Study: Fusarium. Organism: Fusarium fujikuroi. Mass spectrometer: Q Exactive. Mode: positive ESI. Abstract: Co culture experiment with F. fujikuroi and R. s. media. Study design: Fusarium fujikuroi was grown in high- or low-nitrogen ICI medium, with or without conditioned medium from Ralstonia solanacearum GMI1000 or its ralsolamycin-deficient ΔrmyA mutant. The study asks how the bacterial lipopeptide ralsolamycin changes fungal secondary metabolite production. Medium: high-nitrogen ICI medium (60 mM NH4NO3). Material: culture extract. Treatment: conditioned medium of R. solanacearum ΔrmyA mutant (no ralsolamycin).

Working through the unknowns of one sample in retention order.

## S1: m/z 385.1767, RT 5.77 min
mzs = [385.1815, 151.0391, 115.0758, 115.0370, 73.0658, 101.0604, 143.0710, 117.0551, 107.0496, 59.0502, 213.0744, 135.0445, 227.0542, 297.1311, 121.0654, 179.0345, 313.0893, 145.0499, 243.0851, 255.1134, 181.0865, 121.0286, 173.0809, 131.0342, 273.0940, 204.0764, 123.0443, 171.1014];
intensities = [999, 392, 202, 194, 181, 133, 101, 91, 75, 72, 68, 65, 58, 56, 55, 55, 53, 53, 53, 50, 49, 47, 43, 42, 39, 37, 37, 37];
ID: Low-mass fragments fit 117.0551 C5H9O3+, 101.0604 C5H9O2+, 73.0658 C4H9O+, 59.0502 C3H7O+. Formula: undetermined. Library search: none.

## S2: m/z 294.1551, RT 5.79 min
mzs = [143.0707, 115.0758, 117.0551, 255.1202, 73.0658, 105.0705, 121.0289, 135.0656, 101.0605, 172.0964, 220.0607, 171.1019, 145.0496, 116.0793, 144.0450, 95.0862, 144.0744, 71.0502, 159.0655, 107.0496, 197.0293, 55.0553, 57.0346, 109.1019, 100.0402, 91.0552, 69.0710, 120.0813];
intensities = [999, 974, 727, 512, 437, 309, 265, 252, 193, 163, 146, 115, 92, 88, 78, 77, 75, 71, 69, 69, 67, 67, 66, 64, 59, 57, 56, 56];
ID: Likely formula C12H20O7 ([M+NH4]+, ion C12H24NO7+).
Fragment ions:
- 55.0553 C4H7+
- 57.0346 C3H5O+
- 69.0710 C5H9+
- 71.0502 C4H7O+
- 73.0658 C4H9O+
- 91.0552 C7H7+
- 95.0862 C7H11+
- 101.0605 C5H9O2+
- 105.0705 C8H9+
- 107.0496 C7H7O+
- 109.1019 C8H13+
- 115.0758 C6H11O2+
- 117.0551 C5H9O3+
- 121.0289 C7H5O2+
- 135.0656 C5H11O4+
- 145.0496 C6H9O4+
- 159.0655 C7H11O4+
- 171.1019 C9H15O3+
- 172.0964 C8H14NO3+

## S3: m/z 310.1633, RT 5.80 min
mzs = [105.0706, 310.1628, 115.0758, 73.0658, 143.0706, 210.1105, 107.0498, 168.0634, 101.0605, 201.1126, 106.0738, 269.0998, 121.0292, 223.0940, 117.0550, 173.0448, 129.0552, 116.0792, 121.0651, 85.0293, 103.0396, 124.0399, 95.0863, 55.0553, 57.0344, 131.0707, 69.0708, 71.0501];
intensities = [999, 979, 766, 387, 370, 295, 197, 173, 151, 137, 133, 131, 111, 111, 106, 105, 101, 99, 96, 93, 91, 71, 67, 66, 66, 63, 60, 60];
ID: Low-mass fragments fit 117.0550 C5H9O3+, 105.0706 C8H9+, 103.0396 C4H7O3+, 101.0605 C5H9O2+, 95.0863 C7H11+, 85.0293 C4H5O2+, 73.0658 C4H9O+, 71.0501 C4H7O+, 69.0708 C5H9+, 57.0344 C3H5O+, 55.0553 C4H7+. Tentative formulas, best first: C16H24NO5+ (74% of fragment height). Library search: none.

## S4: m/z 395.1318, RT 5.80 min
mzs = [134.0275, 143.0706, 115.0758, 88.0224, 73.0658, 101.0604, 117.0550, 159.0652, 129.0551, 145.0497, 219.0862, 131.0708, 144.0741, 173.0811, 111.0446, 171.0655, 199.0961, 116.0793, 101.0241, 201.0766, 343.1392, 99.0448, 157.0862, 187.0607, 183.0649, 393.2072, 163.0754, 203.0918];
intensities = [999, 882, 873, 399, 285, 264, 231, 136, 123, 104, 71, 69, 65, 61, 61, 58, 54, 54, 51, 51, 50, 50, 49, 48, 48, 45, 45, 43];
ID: Low-mass fragments fit 117.0550 C5H9O3+, 101.0604 C5H9O2+, 101.0241 C4H5O3+, 99.0448 C5H7O2+, 73.0658 C4H9O+. Formula: undetermined. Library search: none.

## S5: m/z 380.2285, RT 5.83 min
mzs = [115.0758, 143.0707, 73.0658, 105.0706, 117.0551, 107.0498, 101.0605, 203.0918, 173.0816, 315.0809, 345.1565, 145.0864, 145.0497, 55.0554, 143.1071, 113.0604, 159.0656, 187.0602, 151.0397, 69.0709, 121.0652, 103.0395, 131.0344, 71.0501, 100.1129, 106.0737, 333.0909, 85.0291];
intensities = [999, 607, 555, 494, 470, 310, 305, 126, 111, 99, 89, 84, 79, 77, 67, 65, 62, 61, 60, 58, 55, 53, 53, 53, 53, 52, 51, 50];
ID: Tentative formulas, best first: C17H34NO8+ (93% of fragment height). Assuming C17H34NO8+: fragment formulas: 203.0918 C9H15O5+, 187.0602 C8H11O5+, 173.0816 C8H13O4+, 159.0656 C7H11O4+, 151.0397 C8H7O3+, 145.0864 C7H13O3+, 145.0497 C6H9O4+, 143.1071 C8H15O2+, 131.0344 C5H7O4+, 121.0652 C8H9O+, 117.0551 C5H9O3+, 115.0758 C6H11O2+, 113.0604 C6H9O2+, 107.0498 C7H7O+, 105.0706 C8H9+, 103.0395 C4H7O3+, 101.0605 C5H9O2+, 85.0291 C4H5O2+, 73.0658 C4H9O+, 71.0501 C4H7O+, 69.0709 C5H9+, 55.0554 C4H7+. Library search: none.

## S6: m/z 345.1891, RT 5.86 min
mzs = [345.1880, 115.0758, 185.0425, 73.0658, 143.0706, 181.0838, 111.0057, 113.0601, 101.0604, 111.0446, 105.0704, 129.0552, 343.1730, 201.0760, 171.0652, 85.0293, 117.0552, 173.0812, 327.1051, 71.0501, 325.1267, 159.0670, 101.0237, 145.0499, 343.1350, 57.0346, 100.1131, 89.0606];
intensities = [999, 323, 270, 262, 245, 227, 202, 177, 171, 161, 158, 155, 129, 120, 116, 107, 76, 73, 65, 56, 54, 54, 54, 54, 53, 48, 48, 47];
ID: Low-mass fragments fit 117.0552 C5H9O3+, 105.0704 C8H9+, 101.0237 C4H5O3+, 100.1131 C6H14N+, 89.0606 C4H9O2+, 85.0293 C4H5O2+, 73.0658 C4H9O+, 71.0501 C4H7O+, 57.0346 C3H5O+. Formula: undetermined. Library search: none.

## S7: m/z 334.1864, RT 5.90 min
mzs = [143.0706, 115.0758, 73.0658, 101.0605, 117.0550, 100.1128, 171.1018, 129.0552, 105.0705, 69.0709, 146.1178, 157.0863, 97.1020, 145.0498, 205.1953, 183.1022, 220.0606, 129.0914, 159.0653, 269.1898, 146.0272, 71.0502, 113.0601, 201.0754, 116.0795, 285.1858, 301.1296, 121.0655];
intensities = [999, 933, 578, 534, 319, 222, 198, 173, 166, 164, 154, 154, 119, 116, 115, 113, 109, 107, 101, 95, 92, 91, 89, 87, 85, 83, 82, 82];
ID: Tentative composition C15H28NO7+.
Fragment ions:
- 69.0709 C5H9+
- 71.0502 C4H7O+
- 73.0658 C4H9O+
- 97.1020 C7H13+
- 101.0605 C5H9O2+
- 105.0705 C8H9+
- 113.0601 C6H9O2+
- 115.0758 C6H11O2+
- 117.0550 C5H9O3+
- 121.0655 C8H9O+
- 129.0552 C6H9O3+
- 129.0914 C7H13O2+
- 145.0498 C6H9O4+
- 157.0863 C8H13O3+
- 159.0653 C7H11O4+
- 171.1018 C9H15O3+
- 183.1022 C10H15O3+
- 201.0754 C9H13O5+

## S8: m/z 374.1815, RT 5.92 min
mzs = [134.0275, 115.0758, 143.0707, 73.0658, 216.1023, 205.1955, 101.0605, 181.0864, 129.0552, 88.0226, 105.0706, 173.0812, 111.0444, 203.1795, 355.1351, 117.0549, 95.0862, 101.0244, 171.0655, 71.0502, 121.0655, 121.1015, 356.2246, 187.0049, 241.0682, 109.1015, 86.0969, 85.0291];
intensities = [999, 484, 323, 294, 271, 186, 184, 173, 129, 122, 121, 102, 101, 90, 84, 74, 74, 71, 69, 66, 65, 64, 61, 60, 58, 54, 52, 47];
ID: Low-mass fragments fit 121.1015 C9H13+, 117.0549 C5H9O3+, 109.1015 C8H13+, 105.0706 C8H9+, 101.0605 C5H9O2+, 101.0244 C4H5O3+, 95.0862 C7H11+, 86.0969 C5H12N+, 73.0658 C4H9O+, 71.0502 C4H7O+. Tentative formulas, best first: C18H32NO3S2+ (89% of fragment height). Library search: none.

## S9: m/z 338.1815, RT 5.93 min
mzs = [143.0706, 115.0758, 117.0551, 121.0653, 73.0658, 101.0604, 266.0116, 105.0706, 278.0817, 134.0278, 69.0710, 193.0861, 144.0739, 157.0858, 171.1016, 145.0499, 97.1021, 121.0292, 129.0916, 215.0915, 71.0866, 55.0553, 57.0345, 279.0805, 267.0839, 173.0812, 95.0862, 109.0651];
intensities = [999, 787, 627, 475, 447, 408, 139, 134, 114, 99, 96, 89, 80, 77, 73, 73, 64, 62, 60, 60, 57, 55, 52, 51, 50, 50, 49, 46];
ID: Tentative formulas, best first: C14H28NO8+ (82% of fragment height). The first would be C14H24O8 as [M+NH4]+. Assuming C14H28NO8+: main product ions: 193.0861 C11H13O3+, 173.0812 C8H13O4+, 171.1016 C9H15O3+, 157.0858 C8H13O3+, 145.0499 C6H9O4+, 129.0916 C7H13O2+, 121.0653 C8H9O+, 121.0292 C7H5O2+, 117.0551 C5H9O3+, 115.0758 C6H11O2+, 109.0651 C7H9O+, 105.0706 C8H9+, 101.0604 C5H9O2+, 97.1021 C7H13+, 95.0862 C7H11+, 73.0658 C4H9O+, 71.0866 C5H11+, 69.0710 C5H9+, 57.0345 C3H5O+, 55.0553 C4H7+. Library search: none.

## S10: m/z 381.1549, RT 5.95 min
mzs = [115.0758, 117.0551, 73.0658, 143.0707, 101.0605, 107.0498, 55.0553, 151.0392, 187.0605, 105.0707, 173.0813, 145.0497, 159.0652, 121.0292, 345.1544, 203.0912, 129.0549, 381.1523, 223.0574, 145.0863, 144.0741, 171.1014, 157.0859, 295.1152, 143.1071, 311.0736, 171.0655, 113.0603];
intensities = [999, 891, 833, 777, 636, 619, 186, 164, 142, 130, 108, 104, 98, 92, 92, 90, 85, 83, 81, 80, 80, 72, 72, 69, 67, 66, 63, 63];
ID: Tentative formulas, best first: C19H25O8+ (94% of fragment height). The first would be C19H24O8 as [M+H]+. Assuming C19H25O8+: assigned ions: 203.0912 C9H15O5+, 187.0605 C8H11O5+, 173.0813 C8H13O4+, 171.1014 C9H15O3+, 171.0655 C8H11O4+, 159.0652 C7H11O4+, 157.0859 C8H13O3+, 151.0392 C8H7O3+, 145.0863 C7H13O3+, 145.0497 C6H9O4+, 143.1071 C8H15O2+, 129.0549 C6H9O3+, 121.0292 C7H5O2+, 117.0551 C5H9O3+, 115.0758 C6H11O2+, 113.0603 C6H9O2+, 107.0498 C7H7O+, 105.0707 C8H9+, 101.0605 C5H9O2+, 73.0658 C4H9O+, 55.0553 C4H7+. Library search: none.

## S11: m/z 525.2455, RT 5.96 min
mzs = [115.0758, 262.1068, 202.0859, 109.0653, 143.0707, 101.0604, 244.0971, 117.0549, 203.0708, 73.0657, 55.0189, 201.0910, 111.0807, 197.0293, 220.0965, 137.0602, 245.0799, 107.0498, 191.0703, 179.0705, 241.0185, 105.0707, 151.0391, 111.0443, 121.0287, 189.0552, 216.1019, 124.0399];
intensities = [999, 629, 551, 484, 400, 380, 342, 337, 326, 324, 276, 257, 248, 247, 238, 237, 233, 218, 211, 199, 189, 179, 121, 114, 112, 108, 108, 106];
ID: Low-mass fragments fit 117.0549 C5H9O3+, 105.0707 C8H9+, 101.0604 C5H9O2+, 73.0657 C4H9O+, 55.0189 C3H3O+. Formula: undetermined. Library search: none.

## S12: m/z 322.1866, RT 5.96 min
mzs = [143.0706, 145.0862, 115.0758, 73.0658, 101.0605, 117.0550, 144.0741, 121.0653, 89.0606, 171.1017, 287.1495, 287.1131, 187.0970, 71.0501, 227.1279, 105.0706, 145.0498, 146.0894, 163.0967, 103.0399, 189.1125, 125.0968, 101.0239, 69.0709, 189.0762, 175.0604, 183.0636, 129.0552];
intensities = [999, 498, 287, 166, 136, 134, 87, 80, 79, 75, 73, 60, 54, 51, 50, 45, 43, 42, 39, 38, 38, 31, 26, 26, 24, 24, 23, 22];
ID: Likely formula C14H24O7 ([M+NH4]+, ion C14H28NO7+).
Fragment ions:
- 71.0501 C4H7O+
- 73.0658 C4H9O+
- 89.0606 C4H9O2+
- 101.0605 C5H9O2+
- 105.0706 C8H9+
- 115.0758 C6H11O2+
- 117.0550 C5H9O3+
- 121.0653 C8H9O+
- 145.0498 C6H9O4+
- 145.0862 C7H13O3+
- 171.1017 C9H15O3+
- 187.0970 C9H15O4+
- 227.1279 C12H19O4+ (C2H9NO3 lost)
- 287.1495 C14H23O6+ (H2O + NH3 lost)

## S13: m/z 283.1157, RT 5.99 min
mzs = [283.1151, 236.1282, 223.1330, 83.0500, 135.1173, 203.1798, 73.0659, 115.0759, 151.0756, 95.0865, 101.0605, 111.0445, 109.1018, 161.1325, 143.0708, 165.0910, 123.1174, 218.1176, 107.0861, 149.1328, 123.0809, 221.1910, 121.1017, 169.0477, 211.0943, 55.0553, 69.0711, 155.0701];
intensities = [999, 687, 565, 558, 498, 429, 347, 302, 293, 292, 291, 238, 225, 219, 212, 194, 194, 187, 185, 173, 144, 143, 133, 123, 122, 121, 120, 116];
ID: Low-mass fragments fit 123.1174 C9H15+, 121.1017 C9H13+, 109.1018 C8H13+, 107.0861 C8H11+, 101.0605 C5H9O2+, 95.0865 C7H11+, 83.0500 C5H7O+, 73.0659 C4H9O+, 69.0711 C5H9+, 55.0553 C4H7+. Formula: undetermined. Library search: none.

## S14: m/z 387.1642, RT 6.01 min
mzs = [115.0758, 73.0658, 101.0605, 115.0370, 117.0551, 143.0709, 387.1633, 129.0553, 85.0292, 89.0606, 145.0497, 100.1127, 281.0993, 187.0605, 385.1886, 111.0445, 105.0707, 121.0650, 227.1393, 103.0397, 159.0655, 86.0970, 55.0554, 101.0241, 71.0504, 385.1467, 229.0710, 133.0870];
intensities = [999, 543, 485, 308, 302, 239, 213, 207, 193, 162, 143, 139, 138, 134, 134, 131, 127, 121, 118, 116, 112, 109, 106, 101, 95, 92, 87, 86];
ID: Low-mass fragments fit 133.0870 C6H13O3+, 117.0551 C5H9O3+, 105.0707 C8H9+, 103.0397 C4H7O3+, 101.0605 C5H9O2+, 101.0241 C4H5O3+, 100.1127 C6H14N+, 89.0606 C4H9O2+, 86.0970 C5H12N+, 85.0292 C4H5O2+, 73.0658 C4H9O+, 71.0504 C4H7O+, 55.0554 C4H7+. Formula: undetermined. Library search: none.

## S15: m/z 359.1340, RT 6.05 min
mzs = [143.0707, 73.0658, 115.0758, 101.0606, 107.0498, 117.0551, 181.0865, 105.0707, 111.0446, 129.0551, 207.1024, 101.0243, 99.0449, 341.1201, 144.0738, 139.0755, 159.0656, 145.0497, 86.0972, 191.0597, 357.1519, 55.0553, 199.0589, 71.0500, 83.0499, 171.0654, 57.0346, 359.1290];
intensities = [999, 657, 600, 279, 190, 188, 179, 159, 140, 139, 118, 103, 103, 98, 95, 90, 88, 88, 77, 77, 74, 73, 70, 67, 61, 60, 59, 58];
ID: Likely formula C16H22O9 ([M+H]+, ion C16H23O9+).
Fragment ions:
- 55.0553 C4H7+
- 57.0346 C3H5O+
- 71.0500 C4H7O+
- 73.0658 C4H9O+
- 83.0499 C5H7O+
- 99.0449 C5H7O2+
- 101.0243 C4H5O3+
- 101.0606 C5H9O2+
- 105.0707 C8H9+
- 107.0498 C7H7O+
- 111.0446 C6H7O2+
- 115.0758 C6H11O2+
- 117.0551 C5H9O3+
- 129.0551 C6H9O3+
- 139.0755 C8H11O2+
- 145.0497 C6H9O4+
- 159.0656 C7H11O4+
- 171.0654 C8H11O4+
- 181.0865 C10H13O3+
- 207.1024 C12H15O3+

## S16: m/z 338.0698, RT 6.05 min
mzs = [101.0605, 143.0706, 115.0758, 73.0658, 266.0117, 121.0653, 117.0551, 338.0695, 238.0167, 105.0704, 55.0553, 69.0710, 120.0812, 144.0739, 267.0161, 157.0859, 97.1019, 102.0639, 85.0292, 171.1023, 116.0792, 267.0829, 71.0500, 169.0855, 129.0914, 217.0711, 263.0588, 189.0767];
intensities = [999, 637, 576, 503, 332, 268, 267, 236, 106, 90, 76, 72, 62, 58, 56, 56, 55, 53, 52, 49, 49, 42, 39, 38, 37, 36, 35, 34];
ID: Tentative formulas, best first: C15H16NO6S+ (89% of fragment height). The first would be C15H15NO6S as [M+H]+. Assuming C15H16NO6S+: peaks explained: 266.0117 C11H8NO5S+, 238.0167 C10H8NO4S+, 121.0653 C8H9O+, 120.0812 C8H10N+, 117.0551 C5H9O3+, 115.0758 C6H11O2+, 105.0704 C8H9+, 101.0605 C5H9O2+, 85.0292 C4H5O2+, 73.0658 C4H9O+, 69.0710 C5H9+, 55.0553 C4H7+. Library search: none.

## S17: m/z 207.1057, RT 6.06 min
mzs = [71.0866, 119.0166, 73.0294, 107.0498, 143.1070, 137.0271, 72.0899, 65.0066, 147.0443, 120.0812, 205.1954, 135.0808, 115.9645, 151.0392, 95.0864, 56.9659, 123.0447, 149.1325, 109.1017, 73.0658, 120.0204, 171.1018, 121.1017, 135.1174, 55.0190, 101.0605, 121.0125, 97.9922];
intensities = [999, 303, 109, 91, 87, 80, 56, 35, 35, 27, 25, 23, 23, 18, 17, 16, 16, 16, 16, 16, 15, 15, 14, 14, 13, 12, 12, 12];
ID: Tentative formulas, best first: C9H19O3S+ (71% of fragment height). The first would be C9H18O3S as [M+H]+. Assuming C9H19O3S+: peaks explained: 143.1070 C8H15O2+, 137.0271 C4H9O3S+, 119.0166 C4H7O2S+, 107.0498 C7H7O+, 73.0294 C3H5O2+, 71.0866 C5H11+. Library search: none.

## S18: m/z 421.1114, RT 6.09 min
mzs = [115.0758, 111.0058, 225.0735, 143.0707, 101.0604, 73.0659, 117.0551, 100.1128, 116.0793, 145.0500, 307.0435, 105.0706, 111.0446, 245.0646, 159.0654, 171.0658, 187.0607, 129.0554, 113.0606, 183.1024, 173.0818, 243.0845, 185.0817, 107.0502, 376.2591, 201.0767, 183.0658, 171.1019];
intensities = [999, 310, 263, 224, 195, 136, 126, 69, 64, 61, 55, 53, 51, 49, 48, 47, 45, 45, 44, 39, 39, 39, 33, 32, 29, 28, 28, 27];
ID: Low-mass fragments fit 117.0551 C5H9O3+, 105.0706 C8H9+, 101.0604 C5H9O2+, 100.1128 C6H14N+, 73.0659 C4H9O+. Formula: undetermined. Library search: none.

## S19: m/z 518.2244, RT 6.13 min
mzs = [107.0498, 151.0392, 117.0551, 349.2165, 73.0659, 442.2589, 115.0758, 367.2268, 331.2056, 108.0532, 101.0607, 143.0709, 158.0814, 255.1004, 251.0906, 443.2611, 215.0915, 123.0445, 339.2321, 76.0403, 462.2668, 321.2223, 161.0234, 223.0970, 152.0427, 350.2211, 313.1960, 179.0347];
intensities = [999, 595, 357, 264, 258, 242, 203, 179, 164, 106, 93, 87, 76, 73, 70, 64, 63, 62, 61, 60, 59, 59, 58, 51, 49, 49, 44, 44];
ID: Low-mass fragments fit 117.0551 C5H9O3+, 101.0607 C5H9O2+, 76.0403 C2H6NO2+, 73.0659 C4H9O+. Formula: undetermined. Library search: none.
